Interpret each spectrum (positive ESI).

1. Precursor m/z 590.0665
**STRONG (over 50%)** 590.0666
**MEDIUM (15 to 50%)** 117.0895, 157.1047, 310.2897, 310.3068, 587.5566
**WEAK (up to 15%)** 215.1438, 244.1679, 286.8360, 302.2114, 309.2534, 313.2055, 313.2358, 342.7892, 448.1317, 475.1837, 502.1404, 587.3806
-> Likely inorganic or metal-containing ion. A better scan would help confirm this. RT = 538 s

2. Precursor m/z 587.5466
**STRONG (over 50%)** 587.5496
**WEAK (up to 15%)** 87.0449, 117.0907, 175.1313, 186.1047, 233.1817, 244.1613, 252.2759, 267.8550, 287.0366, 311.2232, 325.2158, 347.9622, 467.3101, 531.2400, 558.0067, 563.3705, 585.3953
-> Ion formula probably C36H72N2NaO2+. This ion alone may not settle the call. RT = 543 s

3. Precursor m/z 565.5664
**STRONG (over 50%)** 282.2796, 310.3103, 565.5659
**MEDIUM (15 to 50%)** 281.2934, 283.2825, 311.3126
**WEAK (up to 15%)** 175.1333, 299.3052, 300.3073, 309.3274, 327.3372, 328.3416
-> Likely N-[2-(hexadecanoylamino)ethyl]octadecanamide, CCCCCCCCCCCCCCCCCC(=O)NCCNC(=O)CCCCCCCCCCCCCCC or a close isomer (C36H72N2O2, [M+H]+). Class: Fatty Acyls. RT = 545 s.
Candidates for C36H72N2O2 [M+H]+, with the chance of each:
  N-[2-(hexadecanoylamino)ethyl]octadecanamide, CCCCCCCCCCCCCCCCCC(=O)NCCNC(=O)CCCCCCCCCCCCCCC, p=73%
  not listed, p=27%
Assigned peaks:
  565.5659 precursor
  327.3372 C20H43N2O+
  310.3103 C20H40NO+
  309.3274 C20H41N2+
  299.3052 C18H39N2O+
  282.2796 C18H36NO+
  281.2934 C18H37N2+

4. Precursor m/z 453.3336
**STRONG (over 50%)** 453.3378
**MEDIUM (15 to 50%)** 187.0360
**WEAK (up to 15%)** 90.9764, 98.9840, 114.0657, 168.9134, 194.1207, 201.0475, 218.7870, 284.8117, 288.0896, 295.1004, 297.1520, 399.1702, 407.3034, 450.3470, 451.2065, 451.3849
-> Ion formula probably C30H45O3+. A better scan would help confirm this. RT = 550 s

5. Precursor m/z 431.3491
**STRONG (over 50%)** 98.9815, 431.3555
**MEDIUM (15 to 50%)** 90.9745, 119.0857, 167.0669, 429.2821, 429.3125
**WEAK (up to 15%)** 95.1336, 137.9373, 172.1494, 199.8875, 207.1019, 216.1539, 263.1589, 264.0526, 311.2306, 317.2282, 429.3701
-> Fragments with one fitting formula: 119.0857 C9H11+. No formula scored well. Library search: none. RT = 552 s

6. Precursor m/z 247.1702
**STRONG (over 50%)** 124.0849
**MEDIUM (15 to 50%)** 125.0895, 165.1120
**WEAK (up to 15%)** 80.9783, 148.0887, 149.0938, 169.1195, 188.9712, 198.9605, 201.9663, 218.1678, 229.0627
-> Ion formula probably C16H23O2+. A better scan would help confirm this. Much of the strong signal is not assigned to this ion. RT = 555 s

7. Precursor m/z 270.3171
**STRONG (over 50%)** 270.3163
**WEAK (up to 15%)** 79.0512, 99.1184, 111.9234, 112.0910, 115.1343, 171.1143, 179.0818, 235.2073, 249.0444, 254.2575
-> Composition C18H40N+; not identified further. A better scan would help confirm this. RT = 556 s

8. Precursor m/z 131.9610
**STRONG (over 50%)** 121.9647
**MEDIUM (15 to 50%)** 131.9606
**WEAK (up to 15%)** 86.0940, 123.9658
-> Likely inorganic or metal-containing ion. RT = 557 s

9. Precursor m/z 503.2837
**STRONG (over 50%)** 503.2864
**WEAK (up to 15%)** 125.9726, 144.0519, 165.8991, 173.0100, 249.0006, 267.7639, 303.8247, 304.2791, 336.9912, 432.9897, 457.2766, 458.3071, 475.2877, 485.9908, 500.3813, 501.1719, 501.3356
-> Losses from the precursor: CO to 475.2877, CH2O2 to 457.2766. No formula scored well. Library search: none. RT = 561 s

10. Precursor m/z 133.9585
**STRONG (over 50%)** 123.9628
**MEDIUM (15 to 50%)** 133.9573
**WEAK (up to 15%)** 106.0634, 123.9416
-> Likely inorganic or metal-containing ion. A better scan would help confirm this. RT = 562 s

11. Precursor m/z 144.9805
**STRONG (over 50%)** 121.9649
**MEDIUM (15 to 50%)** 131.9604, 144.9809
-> Likely inorganic or metal-containing ion. RT = 562 s

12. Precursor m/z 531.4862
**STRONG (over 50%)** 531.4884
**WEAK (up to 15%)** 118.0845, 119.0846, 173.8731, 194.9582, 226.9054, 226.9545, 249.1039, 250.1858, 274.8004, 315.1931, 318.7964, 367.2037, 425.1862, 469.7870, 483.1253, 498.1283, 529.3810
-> Ion formula probably C32H64N2NaO2+. This ion alone may not settle the call. RT = 583 s

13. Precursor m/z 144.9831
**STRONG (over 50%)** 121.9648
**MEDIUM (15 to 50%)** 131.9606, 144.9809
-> Ion formula probably C5H2N2NaS+. A better scan would help confirm this. Much of the strong signal is not assigned to this ion. RT = 594 s

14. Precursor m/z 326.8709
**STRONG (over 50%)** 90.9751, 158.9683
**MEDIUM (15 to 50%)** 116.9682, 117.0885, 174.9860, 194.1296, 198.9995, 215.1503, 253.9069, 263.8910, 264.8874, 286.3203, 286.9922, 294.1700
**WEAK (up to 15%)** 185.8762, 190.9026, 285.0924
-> Likely inorganic or metal-containing ion. A better scan would help confirm this. RT = 595 s

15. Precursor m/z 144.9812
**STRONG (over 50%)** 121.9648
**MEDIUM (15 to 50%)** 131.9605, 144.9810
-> Likely inorganic or metal-containing ion. RT = 595 s

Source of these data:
Organism: Homo sapiens
Acquired on: maXis impact HD
Preparation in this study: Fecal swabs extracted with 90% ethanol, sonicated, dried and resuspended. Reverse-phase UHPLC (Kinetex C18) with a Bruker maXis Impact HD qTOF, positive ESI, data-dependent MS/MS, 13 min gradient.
Material: stool (fecal swab)
Extract: 90% ethanol-water
Method: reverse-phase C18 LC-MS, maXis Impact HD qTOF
Dataset: American Gut Phase 1 - Metabolomics
Tags: human, stool, fecal, metabolome
